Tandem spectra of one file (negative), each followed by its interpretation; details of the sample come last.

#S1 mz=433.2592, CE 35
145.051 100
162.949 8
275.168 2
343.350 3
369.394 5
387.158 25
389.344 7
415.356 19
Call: Ranked ion formulas (unconfirmed): C25H37O6- 0.13. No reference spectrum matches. RT 79.5 min.

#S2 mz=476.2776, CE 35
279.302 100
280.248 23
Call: Ion formula C23H43NO7P-; adduct and structure open. This scan alone may not settle the call. RT 79.6 min.

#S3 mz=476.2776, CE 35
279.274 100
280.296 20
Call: Ion formula C23H43NO7P-; adduct and structure open. This scan alone may not settle the call. RT 79.6 min.

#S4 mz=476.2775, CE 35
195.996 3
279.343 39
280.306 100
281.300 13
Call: Ion formula C23H43NO7P-; adduct and structure open. This scan alone may not settle the call. Some main peaks are unassigned, so the spectrum may be mixed. RT 79.7 min.

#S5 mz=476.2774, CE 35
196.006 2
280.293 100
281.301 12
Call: Ion formula C23H43NO7P-; adduct and structure open. This scan alone may not settle the call. RT 79.7 min.

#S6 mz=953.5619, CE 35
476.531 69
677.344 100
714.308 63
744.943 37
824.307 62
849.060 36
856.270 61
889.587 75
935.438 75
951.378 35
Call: Tentative composition C46H87N2O14P2-. Another ion of the same compound would help confirm this. Some main peaks are unassigned, so the spectrum may be mixed. RT 79.7 min.

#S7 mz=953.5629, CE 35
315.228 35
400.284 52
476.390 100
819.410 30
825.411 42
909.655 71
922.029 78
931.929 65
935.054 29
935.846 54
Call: Tentative composition C46H87N2O14P2-. Another ion of the same compound would help confirm this. Some main peaks are unassigned, so the spectrum may be mixed. RT 79.7 min.

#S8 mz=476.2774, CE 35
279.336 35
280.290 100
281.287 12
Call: Ion formula C23H43NO7P-; adduct and structure open. This scan alone may not settle the call. RT 79.8 min.

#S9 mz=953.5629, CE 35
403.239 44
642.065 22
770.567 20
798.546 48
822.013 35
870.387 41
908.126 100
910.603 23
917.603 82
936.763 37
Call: Tentative composition C46H87N2O14P2-. Another ion of the same compound would help confirm this. Some main peaks are unassigned, so the spectrum may be mixed. RT 79.8 min.

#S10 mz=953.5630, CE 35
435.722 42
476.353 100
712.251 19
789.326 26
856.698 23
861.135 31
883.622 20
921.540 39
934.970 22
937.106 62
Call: Tentative composition C46H87N2O14P2-. Another ion of the same compound would help confirm this. Some main peaks are unassigned, so the spectrum may be mixed. RT 79.8 min.

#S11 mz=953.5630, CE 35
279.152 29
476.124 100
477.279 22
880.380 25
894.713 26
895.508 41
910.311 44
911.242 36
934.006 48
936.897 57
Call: Tentative composition C46H87N2O14P2-. Another ion of the same compound would help confirm this. Some main peaks are unassigned, so the spectrum may be mixed. RT 79.8 min.

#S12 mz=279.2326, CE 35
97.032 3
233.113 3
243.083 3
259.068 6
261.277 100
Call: Tentative composition C18H31O2-. Some main peaks are unassigned, so the spectrum may be mixed. RT 79.8 min.

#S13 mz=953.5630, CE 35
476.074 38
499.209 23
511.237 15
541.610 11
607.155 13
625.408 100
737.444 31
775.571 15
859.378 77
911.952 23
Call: Tentative composition C46H87N2O14P2-. Another ion of the same compound would help confirm this. RT 79.8 min.

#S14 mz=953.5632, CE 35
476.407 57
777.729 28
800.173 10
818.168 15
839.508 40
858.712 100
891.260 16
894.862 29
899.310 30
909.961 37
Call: Tentative composition C46H87N2O14P2-. Another ion of the same compound would help confirm this. Some main peaks are unassigned, so the spectrum may be mixed. RT 79.8 min.

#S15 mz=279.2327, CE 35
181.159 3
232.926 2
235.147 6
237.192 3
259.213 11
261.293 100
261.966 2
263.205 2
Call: Tentative composition C18H31O2-. Some main peaks are unassigned, so the spectrum may be mixed. RT 79.8 min.

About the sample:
Listed for the study as a whole: Petroselinum crispum, blank sample
Mass spectrometer: LTQ-FT (Thermo Fisher Scientific)
Run details: tissue: shoot; organism: Petroselinum crispum; cultivar: Paramount; treatment: cultivation shelf grown, 34S labeled
Project: LC-MS analysis of parsley
Accession: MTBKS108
